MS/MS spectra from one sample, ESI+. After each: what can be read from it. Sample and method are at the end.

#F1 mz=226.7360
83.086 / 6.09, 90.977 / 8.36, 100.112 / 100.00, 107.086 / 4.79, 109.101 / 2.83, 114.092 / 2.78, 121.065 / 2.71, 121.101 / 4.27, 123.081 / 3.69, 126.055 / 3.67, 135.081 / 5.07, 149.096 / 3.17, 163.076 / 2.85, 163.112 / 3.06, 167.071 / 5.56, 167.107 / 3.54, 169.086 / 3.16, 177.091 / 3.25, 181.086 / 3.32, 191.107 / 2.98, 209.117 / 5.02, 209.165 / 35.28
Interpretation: Not annotated. Eluted at 4.3 min.

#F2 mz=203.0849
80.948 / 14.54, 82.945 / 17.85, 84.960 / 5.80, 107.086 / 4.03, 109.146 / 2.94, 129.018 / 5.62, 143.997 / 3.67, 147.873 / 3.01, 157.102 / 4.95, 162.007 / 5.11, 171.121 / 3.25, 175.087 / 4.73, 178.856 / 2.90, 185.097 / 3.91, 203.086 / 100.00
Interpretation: Small ions: 107.086 C8H11+. Eluted at 7.3 min.

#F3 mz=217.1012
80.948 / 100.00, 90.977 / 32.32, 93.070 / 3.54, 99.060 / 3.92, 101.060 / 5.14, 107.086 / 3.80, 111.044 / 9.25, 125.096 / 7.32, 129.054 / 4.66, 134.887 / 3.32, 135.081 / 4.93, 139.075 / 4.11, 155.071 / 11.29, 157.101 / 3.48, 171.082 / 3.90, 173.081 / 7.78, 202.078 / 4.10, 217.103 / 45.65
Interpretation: Small ions: 125.096 C8H13O+, 111.044 C6H7O2+, 101.060 C5H9O2+. Eluted at 7.3 min.

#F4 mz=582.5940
281.295 / 35.57 (C18H37N2+), 282.280 / 100.00 (C18H36NO+), 299.306 / 26.37 (C18H39N2O+), 385.179 / 5.35, 537.536 / 29.27 (C34H69N2O2+ (loss of C2H7N)), 582.594 / 4.71 (precursor)
Interpretation: Likely formula C36H72N2O2 ([M+NH4]+, ion C36H76N3O2+). Estimated probability 0.76. Eluted at 10.4 min.
Possible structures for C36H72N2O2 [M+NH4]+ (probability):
- N-[2-(hexadecanoylamino)ethyl]octadecanamide, CCCCCCCCCCCCCCCCCC(=O)NCCNC(=O)CCCCCCCCCCCCCCC, p=0.62
- other, p=0.38

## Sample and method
Acquired on: Q Exactive
Preparation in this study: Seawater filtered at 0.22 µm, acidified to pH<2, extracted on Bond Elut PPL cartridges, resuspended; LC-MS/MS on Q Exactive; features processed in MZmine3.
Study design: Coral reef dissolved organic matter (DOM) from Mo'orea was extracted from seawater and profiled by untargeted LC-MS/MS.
Run type: pooled QC
Method: Q Exactive LC-MS/MS, PPL extract
Dataset: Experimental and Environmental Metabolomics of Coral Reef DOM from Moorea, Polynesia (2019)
